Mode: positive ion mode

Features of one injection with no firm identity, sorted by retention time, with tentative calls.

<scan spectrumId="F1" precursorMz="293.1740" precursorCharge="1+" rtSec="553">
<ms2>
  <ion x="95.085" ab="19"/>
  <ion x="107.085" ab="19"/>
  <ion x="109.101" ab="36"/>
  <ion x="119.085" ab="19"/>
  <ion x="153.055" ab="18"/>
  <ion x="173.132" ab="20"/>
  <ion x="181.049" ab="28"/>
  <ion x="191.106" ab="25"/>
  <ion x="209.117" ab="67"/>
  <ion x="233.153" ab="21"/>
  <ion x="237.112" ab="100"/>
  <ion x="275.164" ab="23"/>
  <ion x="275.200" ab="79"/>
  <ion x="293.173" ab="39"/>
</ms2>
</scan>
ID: By mass alone: 173.132 C13H17+, 153.055 C8H9O3+, 119.085 C9H11+, 109.101 C8H13+, 107.085 C8H11+, 95.085 C7H11+. Formula: undetermined. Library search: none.

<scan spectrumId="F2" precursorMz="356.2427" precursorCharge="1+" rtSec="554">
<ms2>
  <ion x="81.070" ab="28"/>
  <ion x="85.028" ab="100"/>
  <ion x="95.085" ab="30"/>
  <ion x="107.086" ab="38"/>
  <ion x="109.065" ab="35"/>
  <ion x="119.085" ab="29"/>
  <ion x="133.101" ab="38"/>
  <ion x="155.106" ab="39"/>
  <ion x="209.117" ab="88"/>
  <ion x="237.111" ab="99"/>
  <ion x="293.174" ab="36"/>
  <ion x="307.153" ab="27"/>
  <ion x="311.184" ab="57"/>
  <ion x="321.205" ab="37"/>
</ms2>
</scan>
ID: By mass alone: 155.106 C9H15O2+, 119.085 C9H11+, 109.065 C7H9O+, 107.086 C8H11+, 95.085 C7H11+, 85.028 C4H5O2+, 81.070 C6H9+. Formula: undetermined. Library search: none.

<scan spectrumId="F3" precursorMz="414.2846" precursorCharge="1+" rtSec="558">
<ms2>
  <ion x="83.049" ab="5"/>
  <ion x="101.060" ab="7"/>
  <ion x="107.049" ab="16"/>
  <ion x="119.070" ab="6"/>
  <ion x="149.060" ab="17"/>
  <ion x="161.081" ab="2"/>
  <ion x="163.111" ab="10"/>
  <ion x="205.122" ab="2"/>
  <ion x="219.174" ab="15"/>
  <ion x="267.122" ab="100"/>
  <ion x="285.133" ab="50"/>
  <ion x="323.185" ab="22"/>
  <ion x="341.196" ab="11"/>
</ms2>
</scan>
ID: By mass alone: 163.111 C11H15O+, 119.070 C5H11O3+, 107.049 C7H7O+, 101.060 C5H9O2+. Formula: undetermined. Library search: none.

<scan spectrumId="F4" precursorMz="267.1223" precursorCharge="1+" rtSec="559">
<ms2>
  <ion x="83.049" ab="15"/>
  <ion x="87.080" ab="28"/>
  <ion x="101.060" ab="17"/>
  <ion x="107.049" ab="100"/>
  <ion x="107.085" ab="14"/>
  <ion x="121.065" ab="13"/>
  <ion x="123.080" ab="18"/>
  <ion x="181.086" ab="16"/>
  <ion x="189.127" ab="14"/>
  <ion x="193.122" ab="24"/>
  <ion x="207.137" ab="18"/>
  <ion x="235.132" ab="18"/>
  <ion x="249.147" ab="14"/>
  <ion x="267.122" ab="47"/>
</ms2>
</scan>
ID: By mass alone: 123.080 C8H11O+, 121.065 C8H9O+, 107.085 C8H11+, 107.049 C7H7O+, 101.060 C5H9O2+, 87.080 C5H11O+, 83.049 C5H7O+. Formula: undetermined. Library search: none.

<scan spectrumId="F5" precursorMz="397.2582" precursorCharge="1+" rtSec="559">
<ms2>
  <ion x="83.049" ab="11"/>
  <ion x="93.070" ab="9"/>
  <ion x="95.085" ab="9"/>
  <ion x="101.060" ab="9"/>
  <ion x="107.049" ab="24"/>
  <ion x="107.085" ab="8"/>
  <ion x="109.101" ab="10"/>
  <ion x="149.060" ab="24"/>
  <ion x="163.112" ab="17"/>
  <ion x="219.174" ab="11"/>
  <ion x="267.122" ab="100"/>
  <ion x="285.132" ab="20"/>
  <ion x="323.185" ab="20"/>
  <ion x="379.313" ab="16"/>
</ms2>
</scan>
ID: By mass alone: 163.112 C11H15O+, 109.101 C8H13+, 107.085 C8H11+, 107.049 C7H7O+, 101.060 C5H9O2+, 95.085 C7H11+, 93.070 C7H9+, 83.049 C5H7O+. Formula: undetermined. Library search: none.

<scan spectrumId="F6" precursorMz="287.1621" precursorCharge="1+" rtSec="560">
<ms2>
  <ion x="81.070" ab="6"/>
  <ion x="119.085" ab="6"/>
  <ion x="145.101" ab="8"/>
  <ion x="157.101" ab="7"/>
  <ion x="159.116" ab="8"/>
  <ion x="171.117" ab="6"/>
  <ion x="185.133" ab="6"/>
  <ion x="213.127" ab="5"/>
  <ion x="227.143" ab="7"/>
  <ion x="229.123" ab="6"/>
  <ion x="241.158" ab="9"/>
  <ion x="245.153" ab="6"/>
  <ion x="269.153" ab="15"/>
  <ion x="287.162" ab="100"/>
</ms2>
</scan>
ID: By mass alone: 119.085 C9H11+, 81.070 C6H9+. Formula: undetermined. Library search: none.

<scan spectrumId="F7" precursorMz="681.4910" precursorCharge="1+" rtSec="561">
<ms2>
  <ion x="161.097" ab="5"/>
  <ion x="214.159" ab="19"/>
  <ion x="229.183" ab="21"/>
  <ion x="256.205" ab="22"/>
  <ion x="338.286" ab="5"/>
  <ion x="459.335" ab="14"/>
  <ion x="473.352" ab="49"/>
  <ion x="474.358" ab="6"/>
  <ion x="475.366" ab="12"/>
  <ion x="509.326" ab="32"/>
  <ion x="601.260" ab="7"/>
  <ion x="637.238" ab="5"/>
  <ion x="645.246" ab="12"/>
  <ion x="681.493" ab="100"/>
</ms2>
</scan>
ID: Formula: undetermined. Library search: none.

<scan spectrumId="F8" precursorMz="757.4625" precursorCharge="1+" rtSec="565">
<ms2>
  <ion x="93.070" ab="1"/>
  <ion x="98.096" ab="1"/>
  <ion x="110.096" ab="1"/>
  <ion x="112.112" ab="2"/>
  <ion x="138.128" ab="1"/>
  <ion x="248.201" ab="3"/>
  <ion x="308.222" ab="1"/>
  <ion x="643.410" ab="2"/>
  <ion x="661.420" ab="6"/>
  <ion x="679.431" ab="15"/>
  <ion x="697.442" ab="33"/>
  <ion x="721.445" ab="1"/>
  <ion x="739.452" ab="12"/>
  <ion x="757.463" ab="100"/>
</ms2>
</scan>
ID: By mass alone: 112.112 C7H14N+. Formula: undetermined. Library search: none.

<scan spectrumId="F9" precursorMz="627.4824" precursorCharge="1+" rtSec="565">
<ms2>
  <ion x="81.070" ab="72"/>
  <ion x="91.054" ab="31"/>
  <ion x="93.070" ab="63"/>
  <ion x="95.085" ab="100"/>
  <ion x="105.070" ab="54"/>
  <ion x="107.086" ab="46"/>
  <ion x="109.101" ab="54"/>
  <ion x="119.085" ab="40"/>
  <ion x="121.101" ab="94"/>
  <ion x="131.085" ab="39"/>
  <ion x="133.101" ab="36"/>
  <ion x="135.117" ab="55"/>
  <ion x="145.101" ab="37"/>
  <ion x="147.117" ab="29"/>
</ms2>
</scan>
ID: By mass alone: 147.117 C11H15+, 135.117 C10H15+, 131.085 C10H11+, 119.085 C9H11+, 109.101 C8H13+, 107.086 C8H11+, 105.070 C8H9+, 95.085 C7H11+, 93.070 C7H9+, 91.054 C7H7+, 81.070 C6H9+. Formula: undetermined. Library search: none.

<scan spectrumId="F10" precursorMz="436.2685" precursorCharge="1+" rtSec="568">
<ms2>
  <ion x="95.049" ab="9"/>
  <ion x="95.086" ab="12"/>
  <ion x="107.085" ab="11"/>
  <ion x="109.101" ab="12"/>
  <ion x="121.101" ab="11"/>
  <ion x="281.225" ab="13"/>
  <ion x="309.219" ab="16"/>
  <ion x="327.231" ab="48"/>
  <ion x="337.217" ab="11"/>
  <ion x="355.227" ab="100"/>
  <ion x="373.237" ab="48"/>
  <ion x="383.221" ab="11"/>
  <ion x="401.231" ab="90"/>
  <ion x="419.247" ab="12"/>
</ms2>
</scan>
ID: By mass alone: 109.101 C8H13+, 107.085 C8H11+, 95.086 C7H11+, 95.049 C6H7O+. Formula: undetermined. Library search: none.

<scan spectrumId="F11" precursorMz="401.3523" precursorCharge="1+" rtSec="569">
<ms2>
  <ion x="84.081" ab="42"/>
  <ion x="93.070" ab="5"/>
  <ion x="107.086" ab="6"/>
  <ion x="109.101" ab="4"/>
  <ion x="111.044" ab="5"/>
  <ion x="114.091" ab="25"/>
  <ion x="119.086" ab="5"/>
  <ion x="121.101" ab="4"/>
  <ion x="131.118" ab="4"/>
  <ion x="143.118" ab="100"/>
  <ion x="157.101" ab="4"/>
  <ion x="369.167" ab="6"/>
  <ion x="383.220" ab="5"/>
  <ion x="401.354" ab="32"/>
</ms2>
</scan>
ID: By mass alone: 143.118 C7H15N2O+, 114.091 C6H12NO+, 107.086 C8H11+, 93.070 C7H9+, 84.081 C5H10N+. Formula: undetermined. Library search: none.

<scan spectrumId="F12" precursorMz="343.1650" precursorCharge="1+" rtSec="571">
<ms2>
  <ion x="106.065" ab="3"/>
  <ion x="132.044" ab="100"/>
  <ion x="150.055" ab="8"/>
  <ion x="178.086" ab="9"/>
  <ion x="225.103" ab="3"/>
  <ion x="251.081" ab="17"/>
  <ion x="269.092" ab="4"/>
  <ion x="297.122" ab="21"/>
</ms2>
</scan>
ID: Formula: undetermined. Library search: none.

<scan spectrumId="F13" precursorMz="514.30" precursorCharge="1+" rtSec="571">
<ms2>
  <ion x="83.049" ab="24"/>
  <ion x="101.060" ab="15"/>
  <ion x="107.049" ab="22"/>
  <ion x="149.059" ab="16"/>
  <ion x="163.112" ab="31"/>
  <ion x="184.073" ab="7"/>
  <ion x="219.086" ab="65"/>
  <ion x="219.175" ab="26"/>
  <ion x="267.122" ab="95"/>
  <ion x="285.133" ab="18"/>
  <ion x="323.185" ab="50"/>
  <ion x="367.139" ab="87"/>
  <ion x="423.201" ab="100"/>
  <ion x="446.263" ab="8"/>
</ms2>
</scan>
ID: By mass alone: 163.112 C11H15O+, 107.049 C7H7O+, 101.060 C5H9O2+, 83.049 C5H7O+. Formula: undetermined. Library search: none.

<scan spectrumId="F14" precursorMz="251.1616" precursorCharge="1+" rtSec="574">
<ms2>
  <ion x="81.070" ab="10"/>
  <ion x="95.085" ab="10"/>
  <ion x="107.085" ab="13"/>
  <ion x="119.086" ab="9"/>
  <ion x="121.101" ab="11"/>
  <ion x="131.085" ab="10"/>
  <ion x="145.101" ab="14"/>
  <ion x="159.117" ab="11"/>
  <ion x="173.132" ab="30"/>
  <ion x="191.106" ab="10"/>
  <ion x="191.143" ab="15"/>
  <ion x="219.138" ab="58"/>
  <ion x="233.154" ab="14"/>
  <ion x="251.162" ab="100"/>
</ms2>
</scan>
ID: By mass alone: 95.085 C7H11+, 81.070 C6H9+. Formula: undetermined. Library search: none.

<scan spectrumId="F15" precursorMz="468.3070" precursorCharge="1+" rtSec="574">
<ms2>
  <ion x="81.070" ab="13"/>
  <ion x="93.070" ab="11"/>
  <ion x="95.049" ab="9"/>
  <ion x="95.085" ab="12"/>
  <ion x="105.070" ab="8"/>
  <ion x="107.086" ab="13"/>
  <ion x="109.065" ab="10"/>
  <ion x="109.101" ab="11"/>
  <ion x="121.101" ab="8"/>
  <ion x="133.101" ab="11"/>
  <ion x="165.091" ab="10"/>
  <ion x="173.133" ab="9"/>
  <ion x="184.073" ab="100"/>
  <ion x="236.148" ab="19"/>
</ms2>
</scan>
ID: By mass alone: 173.133 C13H17+, 109.101 C8H13+, 109.065 C7H9O+, 107.086 C8H11+, 105.070 C8H9+, 95.085 C7H11+, 95.049 C6H7O+, 93.070 C7H9+, 81.070 C6H9+. Formula: undetermined. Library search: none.

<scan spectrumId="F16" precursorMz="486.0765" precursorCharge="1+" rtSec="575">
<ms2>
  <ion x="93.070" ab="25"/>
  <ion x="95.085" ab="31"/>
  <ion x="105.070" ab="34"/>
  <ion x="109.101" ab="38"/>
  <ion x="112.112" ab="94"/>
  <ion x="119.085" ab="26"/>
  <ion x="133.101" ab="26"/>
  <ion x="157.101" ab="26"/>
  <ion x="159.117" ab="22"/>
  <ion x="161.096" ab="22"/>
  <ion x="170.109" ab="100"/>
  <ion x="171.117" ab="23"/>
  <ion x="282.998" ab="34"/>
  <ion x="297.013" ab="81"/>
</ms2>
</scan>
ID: By mass alone: 171.117 C13H15+, 157.101 C12H13+, 119.085 C9H11+, 112.112 C7H14N+, 109.101 C8H13+, 105.070 C8H9+, 95.085 C7H11+, 93.070 C7H9+. Formula: undetermined. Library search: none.

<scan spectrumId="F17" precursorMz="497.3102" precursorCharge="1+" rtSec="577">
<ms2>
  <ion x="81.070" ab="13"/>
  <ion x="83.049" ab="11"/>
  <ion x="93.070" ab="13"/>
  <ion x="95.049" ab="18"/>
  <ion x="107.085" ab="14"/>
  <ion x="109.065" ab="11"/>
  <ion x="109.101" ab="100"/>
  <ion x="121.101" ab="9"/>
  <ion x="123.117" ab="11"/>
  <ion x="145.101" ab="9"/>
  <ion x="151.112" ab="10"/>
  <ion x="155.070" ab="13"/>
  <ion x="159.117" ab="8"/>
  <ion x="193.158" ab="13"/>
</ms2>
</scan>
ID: By mass alone: 155.070 C8H11O3+, 151.112 C10H15O+, 123.117 C9H15+, 109.101 C8H13+, 109.065 C7H9O+, 107.085 C8H11+, 95.049 C6H7O+, 93.070 C7H9+, 83.049 C5H7O+, 81.070 C6H9+. Formula: undetermined. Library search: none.

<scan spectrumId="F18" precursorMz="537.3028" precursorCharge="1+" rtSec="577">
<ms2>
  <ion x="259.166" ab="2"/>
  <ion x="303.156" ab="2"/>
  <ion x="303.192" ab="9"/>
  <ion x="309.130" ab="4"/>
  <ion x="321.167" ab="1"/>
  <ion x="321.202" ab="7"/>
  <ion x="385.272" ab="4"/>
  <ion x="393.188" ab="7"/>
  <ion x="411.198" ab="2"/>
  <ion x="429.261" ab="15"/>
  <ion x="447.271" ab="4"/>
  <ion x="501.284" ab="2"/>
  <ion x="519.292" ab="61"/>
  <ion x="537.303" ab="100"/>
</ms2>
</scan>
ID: Formula: undetermined. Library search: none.

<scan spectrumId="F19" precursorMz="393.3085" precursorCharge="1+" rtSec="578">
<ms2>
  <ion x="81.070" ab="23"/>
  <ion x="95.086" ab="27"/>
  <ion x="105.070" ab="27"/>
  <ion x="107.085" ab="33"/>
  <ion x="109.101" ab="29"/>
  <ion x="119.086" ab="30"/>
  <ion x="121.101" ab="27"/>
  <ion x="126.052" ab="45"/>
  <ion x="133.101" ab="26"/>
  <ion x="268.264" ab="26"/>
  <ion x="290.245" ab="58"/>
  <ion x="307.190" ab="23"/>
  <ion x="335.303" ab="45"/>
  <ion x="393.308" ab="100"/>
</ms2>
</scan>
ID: By mass alone: 119.086 C9H11+, 109.101 C8H13+, 107.085 C8H11+, 105.070 C8H9+, 95.086 C7H11+, 81.070 C6H9+. Formula: undetermined. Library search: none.

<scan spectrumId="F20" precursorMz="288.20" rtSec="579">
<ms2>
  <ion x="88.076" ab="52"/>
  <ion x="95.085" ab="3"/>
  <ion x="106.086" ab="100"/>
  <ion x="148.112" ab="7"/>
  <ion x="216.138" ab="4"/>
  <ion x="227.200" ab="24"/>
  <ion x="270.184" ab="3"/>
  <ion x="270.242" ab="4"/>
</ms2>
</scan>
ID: By mass alone: 106.086 C4H12NO2+, 88.076 C4H10NO+. Formula: undetermined. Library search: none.

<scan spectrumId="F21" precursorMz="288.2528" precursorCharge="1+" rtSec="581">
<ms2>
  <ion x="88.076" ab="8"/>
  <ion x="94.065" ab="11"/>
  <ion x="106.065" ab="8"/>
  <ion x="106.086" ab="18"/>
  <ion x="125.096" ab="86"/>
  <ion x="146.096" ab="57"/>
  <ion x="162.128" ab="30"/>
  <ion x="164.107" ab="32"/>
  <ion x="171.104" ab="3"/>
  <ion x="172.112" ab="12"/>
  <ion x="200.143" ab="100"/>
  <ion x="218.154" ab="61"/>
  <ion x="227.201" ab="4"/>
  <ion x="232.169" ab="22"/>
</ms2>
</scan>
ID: By mass alone: 106.086 C4H12NO2+, 88.076 C4H10NO+. Formula: undetermined. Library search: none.

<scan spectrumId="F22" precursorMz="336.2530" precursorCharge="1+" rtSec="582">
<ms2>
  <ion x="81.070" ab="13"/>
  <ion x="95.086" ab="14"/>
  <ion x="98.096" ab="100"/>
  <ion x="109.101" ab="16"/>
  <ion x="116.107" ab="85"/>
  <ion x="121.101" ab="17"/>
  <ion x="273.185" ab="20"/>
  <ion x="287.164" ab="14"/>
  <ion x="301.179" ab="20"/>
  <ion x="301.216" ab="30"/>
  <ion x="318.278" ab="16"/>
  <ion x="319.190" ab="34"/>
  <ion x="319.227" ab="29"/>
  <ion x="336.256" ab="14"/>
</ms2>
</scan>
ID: By mass alone: 116.107 C6H14NO+, 109.101 C8H13+, 98.096 C6H12N+, 95.086 C7H11+, 81.070 C6H9+. Formula: undetermined. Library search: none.

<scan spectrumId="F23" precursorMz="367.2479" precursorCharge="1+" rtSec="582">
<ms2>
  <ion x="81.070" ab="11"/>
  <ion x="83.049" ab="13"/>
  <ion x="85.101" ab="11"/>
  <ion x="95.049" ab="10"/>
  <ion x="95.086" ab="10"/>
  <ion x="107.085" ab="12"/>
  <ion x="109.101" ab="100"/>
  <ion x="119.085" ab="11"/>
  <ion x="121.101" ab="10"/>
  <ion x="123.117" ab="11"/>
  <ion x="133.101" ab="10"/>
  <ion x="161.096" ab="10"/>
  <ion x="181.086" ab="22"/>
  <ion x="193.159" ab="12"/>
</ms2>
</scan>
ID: By mass alone: 123.117 C9H15+, 119.085 C9H11+, 109.101 C8H13+, 107.085 C8H11+, 95.086 C7H11+, 95.049 C6H7O+, 85.101 C6H13+, 83.049 C5H7O+, 81.070 C6H9+. Formula: undetermined. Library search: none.

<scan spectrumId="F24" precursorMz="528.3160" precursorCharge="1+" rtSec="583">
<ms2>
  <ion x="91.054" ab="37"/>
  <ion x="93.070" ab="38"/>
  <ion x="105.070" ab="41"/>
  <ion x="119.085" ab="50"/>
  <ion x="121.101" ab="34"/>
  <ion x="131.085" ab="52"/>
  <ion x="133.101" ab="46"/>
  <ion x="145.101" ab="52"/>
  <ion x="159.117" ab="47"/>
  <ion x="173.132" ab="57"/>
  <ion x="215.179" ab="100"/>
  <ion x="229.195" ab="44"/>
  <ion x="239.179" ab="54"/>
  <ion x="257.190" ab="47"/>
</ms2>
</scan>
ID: By mass alone: 173.132 C13H17+, 131.085 C10H11+, 119.085 C9H11+, 105.070 C8H9+, 93.070 C7H9+, 91.054 C7H7+. Formula: undetermined. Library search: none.

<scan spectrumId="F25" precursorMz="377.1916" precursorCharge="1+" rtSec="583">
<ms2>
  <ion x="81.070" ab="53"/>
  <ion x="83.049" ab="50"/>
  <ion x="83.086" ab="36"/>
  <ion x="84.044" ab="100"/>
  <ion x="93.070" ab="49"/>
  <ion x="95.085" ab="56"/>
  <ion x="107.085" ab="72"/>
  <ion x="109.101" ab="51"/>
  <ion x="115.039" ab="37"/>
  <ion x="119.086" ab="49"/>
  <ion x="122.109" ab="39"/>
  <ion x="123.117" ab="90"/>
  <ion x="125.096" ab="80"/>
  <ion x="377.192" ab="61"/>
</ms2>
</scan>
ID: By mass alone: 125.096 C8H13O+, 123.117 C9H15+, 119.086 C9H11+, 115.039 C5H7O3+, 109.101 C8H13+, 107.085 C8H11+, 95.085 C7H11+, 93.070 C7H9+, 84.044 C4H6NO+, 83.086 C6H11+, 83.049 C5H7O+, 81.070 C6H9+. Formula: undetermined. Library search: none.

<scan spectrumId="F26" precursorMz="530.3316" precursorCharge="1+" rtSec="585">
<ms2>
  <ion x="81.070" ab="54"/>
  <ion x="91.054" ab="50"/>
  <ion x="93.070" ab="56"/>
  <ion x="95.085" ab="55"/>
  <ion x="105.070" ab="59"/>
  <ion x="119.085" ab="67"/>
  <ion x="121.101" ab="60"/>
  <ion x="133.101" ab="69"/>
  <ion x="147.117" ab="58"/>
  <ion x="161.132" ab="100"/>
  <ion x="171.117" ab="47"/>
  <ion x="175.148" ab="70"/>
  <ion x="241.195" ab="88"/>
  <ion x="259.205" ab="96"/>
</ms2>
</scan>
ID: By mass alone: 171.117 C13H15+, 161.132 C12H17+, 147.117 C11H15+, 119.085 C9H11+, 105.070 C8H9+, 95.085 C7H11+, 93.070 C7H9+, 91.054 C7H7+, 81.070 C6H9+. Formula: undetermined. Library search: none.

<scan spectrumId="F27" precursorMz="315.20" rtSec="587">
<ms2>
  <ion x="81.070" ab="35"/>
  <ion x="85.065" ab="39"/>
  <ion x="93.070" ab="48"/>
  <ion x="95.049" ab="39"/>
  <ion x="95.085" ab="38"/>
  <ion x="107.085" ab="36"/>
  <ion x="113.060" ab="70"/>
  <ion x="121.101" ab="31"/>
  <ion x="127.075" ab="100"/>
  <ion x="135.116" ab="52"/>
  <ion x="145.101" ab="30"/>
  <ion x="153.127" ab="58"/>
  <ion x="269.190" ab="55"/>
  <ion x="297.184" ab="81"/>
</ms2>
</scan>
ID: By mass alone: 153.127 C10H17O+, 135.116 C10H15+, 127.075 C7H11O2+, 113.060 C6H9O2+, 107.085 C8H11+, 95.085 C7H11+, 95.049 C6H7O+, 93.070 C7H9+, 85.065 C5H9O+, 81.070 C6H9+. Formula: undetermined. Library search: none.

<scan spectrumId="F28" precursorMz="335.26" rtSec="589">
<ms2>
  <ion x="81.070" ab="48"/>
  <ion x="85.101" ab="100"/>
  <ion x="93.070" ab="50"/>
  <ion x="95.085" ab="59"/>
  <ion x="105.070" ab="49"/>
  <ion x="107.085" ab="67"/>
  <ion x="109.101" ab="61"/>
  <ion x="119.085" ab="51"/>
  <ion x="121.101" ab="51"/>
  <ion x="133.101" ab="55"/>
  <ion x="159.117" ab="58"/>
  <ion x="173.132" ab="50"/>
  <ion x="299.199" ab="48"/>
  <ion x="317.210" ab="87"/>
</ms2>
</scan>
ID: By mass alone: 119.085 C9H11+, 109.101 C8H13+, 107.085 C8H11+, 105.070 C8H9+, 95.085 C7H11+, 93.070 C7H9+, 85.101 C6H13+, 81.070 C6H9+. Formula: undetermined. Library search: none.

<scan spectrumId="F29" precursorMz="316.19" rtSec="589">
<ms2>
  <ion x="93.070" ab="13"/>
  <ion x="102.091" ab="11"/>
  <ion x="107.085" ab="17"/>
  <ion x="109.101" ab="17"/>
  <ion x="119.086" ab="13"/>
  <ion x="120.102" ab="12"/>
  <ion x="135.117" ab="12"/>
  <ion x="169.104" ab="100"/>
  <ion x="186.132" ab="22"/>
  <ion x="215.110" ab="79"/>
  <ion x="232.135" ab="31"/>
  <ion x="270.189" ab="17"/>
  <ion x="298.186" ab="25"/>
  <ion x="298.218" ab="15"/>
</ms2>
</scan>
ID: By mass alone: 135.117 C10H15+, 120.102 C5H14NO2+, 119.086 C9H11+, 109.101 C8H13+, 107.085 C8H11+, 102.091 C5H12NO+, 93.070 C7H9+. Formula: undetermined. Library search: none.
